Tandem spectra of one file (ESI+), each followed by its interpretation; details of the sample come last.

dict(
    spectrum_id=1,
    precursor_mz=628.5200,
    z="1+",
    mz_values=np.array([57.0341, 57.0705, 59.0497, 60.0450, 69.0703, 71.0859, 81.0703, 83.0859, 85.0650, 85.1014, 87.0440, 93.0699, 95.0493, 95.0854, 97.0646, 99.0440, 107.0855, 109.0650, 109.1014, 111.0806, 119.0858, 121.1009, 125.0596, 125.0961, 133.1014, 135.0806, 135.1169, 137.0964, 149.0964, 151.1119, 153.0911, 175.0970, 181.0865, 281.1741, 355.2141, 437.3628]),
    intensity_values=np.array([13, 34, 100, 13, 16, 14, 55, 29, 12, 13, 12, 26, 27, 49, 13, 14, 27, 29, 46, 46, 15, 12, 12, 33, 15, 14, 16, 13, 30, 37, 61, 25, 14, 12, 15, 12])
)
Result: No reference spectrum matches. No formula scored well. Low-mass fragments fit 151.1119 C10H15O+, 149.0964 C10H13O+, 111.0806 C7H11O+, 109.1014 C8H13+, 95.0854 C7H11+, 81.0703 C6H9+, 59.0497 C3H7O+, 57.0705 C4H9+. tR 373 s.

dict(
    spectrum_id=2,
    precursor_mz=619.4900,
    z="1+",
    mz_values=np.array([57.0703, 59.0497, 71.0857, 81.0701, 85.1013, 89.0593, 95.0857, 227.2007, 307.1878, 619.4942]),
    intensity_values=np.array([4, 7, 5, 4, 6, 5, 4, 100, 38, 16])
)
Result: Tentative composition C36H68NaO6+. (p = 0.51). tR 396 s.

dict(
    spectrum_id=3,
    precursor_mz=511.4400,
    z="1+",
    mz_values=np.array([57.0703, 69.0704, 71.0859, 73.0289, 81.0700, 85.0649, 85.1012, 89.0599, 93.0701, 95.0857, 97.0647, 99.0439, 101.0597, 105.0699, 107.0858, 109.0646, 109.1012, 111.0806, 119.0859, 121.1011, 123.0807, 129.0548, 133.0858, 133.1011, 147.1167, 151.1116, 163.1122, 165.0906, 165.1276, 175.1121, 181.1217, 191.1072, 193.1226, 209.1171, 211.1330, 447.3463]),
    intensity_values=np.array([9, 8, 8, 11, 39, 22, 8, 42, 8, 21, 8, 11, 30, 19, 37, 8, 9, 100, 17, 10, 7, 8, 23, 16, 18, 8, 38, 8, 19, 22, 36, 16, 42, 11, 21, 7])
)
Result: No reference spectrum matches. No formula scored well. Low-mass fragments fit 165.1276 C11H17O+, 163.1122 C11H15O+, 111.0806 C7H11O+, 107.0858 C8H11+, 95.0857 C7H11+, 89.0599 C4H9O2+, 85.0649 C5H9O+, 81.0700 C6H9+. tR 360 s.

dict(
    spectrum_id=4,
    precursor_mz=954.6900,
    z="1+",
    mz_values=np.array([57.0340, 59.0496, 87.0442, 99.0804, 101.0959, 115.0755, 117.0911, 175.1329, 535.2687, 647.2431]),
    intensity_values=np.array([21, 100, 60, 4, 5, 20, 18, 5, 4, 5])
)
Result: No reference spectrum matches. No formula scored well. Low-mass fragments fit 115.0755 C6H11O2+, 87.0442 C4H7O2+, 59.0496 C3H7O+, 57.0340 C3H5O+. tR 426 s.

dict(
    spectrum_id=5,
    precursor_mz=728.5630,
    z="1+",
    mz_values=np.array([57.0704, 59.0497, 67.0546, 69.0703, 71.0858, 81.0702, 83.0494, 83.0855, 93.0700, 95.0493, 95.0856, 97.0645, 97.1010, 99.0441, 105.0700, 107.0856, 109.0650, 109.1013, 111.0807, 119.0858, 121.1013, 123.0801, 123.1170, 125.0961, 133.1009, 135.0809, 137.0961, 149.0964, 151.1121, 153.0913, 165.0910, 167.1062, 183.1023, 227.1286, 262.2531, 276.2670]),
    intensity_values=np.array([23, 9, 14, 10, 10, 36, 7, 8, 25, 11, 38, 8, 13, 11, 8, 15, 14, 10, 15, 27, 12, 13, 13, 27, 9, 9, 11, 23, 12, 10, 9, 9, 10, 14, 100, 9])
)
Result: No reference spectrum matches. Formula candidates: C41H78NO9+ 0.32; C41H79NO7P+ 0.13. Low-mass fragments fit 149.0964 C10H13O+, 119.0858 C9H11+, 111.0807 C7H11O+, 107.0856 C8H11+, 95.0856 C7H11+, 93.0700 C7H9+, 81.0702 C6H9+, 57.0704 C4H9+. tR 360 s.

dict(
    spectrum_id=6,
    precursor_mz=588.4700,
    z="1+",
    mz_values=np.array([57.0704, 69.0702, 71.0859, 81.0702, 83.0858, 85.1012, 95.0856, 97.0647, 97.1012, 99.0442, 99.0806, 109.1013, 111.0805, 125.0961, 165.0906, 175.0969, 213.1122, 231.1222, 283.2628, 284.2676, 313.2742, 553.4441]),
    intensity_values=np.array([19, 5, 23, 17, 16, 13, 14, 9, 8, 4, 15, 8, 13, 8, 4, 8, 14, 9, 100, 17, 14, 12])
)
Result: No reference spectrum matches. No formula scored well. Low-mass fragments fit 99.0806 C6H11O+, 97.1012 C7H13+, 95.0856 C7H11+, 85.1012 C6H13+, 83.0858 C6H11+, 81.0702 C6H9+, 71.0859 C5H11+, 57.0704 C4H9+. tR 364 s.

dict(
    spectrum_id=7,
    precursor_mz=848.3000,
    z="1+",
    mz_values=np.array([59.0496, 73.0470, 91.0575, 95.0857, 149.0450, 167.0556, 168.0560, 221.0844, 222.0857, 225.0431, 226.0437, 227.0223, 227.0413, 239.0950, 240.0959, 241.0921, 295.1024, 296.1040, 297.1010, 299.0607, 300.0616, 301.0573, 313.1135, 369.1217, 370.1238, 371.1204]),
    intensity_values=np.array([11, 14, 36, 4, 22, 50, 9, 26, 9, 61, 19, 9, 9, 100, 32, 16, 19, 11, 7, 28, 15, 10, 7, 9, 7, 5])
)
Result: Reads as siloxane background ion. (p = 0.95). tR 364 s.

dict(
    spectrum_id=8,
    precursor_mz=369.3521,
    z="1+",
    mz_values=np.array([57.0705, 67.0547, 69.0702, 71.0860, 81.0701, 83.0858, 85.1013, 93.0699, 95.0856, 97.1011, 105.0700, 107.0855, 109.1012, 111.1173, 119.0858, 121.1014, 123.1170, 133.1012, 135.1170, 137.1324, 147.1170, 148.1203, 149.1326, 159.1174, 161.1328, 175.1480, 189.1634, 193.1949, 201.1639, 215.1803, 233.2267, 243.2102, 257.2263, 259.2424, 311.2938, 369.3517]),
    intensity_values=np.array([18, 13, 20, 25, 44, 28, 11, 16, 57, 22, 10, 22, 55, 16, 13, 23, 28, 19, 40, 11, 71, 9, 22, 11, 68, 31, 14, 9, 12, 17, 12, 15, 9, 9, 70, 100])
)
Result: Fragment formulas: 161.1328 C12H17+, 147.1170 C11H15+, 135.1170 C10H15+, 109.1012 C8H13+, 95.0856 C7H11+, 81.0701 C6H9+. Tentatively 5-beta-cholestan-3-beta,6-beta-diol, CC(C)CCCC(C)C1CCC2C3CC(O)C4CC(O)CCC4(C)C3CCC12C or a related isomer (C27H48O2, [M+H-2H2O]+). Likely class: Steroids and steroid derivatives. (p = 0.67). tR 330 s.
Chance of each structure: Cholesterol, CC(C)CCCC(C)C1CCC2C3CC=C4CC(O)CCC4(C)C3CCC12C as [M+H-H2O]+ 0.30; 5-beta-cholestan-3-beta,6-beta-diol, CC(C)CCCC(C)C1CCC2C3CC(O)C4CC(O)CCC4(C)C3CCC12C as [M+H-2H2O]+ 0.05; other 0.65

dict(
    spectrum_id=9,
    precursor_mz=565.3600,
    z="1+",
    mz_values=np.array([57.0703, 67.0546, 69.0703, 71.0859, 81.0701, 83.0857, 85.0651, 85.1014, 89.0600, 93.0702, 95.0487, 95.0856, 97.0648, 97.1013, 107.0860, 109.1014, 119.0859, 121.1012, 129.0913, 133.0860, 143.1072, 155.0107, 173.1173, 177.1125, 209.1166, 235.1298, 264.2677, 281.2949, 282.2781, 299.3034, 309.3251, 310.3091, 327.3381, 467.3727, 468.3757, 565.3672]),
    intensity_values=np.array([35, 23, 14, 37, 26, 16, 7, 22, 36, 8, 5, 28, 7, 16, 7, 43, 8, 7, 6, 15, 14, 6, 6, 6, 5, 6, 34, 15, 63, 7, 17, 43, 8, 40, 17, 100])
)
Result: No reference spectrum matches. Formula candidates: C27H54N2O8P+ 0.14. Low-mass fragments fit 109.1014 C8H13+, 95.0856 C7H11+, 89.0600 C4H9O2+, 85.1014 C6H13+, 81.0701 C6H9+, 71.0859 C5H11+, 67.0546 C5H7+, 57.0703 C4H9+. tR 325 s.

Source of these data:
Organism or sample type: Homo sapiens
MS platform: Q Exactive
Time: day 1
Method: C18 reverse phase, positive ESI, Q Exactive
Material: feces
Extract: ethanol-water (9:1)
Keywords: SEED, untargeted metabolomics, fecal
